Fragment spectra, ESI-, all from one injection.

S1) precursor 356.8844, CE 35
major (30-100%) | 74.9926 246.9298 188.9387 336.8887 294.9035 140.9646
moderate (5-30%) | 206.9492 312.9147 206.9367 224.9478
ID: Reads as inorganic or metal-containing ion. It comes off at 23.7 min.

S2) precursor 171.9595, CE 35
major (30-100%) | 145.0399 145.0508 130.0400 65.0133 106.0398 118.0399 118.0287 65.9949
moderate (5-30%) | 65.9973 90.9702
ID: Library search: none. No confident formula. It comes off at 23.8 min.

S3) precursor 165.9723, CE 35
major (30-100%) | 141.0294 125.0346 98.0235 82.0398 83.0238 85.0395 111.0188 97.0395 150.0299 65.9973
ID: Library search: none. No confident formula. The spectrum may be mixed. It comes off at 23.8 min.

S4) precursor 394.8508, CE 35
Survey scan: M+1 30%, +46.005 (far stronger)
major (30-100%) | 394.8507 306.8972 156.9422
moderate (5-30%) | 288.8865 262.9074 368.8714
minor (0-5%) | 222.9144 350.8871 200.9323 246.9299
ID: Reads as inorganic or metal-containing ion. It comes off at 23.9 min.

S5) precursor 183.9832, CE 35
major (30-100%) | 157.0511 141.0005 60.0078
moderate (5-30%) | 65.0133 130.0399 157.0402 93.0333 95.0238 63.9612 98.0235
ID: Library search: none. No confident formula. The spectrum may be mixed. It comes off at 24.2 min.

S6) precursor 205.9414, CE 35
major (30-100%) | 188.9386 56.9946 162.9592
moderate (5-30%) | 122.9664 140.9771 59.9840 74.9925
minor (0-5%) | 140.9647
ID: Reads as inorganic or metal-containing ion. The spectrum may be mixed. It comes off at 24.4 min.

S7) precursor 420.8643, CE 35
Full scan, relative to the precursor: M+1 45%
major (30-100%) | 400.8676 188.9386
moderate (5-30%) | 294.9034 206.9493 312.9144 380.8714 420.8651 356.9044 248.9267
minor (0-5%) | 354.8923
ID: Reads as inorganic or metal-containing ion. It comes off at 24.4 min.

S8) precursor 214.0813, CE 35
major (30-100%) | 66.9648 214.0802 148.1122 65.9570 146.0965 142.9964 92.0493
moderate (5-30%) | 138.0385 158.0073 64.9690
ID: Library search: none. No confident formula. The spectrum may be mixed. It comes off at 24.6 min.

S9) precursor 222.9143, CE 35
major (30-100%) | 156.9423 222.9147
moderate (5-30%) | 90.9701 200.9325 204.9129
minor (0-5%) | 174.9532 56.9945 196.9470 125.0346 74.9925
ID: Reads as inorganic or metal-containing ion. It comes off at 24.6 min.

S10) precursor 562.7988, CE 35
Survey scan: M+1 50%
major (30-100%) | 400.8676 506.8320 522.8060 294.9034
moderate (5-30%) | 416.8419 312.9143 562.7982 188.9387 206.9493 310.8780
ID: Reads as inorganic or metal-containing ion. It comes off at 24.7 min.

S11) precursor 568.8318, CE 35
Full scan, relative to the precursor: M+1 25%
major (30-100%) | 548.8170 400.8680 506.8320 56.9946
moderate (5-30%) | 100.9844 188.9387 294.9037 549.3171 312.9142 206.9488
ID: Reads as inorganic or metal-containing ion. It comes off at 24.8 min.

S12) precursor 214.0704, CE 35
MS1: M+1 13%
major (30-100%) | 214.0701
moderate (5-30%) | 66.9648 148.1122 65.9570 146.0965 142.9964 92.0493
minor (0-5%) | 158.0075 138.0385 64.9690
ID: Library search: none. No confident formula. Mass differences fit C4H8 to 158.0075. Small ions: 92.0493 C6H6N-. It comes off at 24.9 min.

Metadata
Acquired on: Q Exactive
Material: marine particulate matter on filter
Latitude and longitude as deposited: 48.15 N, 123.01 W
Setting: Puget Sound seawater, 8 m depth, summer
Treatment: 13C7,15N-labelled homarine
Method: HILIC negative mode DDA
Dose: 90 nM
Time: 48 hours
Project: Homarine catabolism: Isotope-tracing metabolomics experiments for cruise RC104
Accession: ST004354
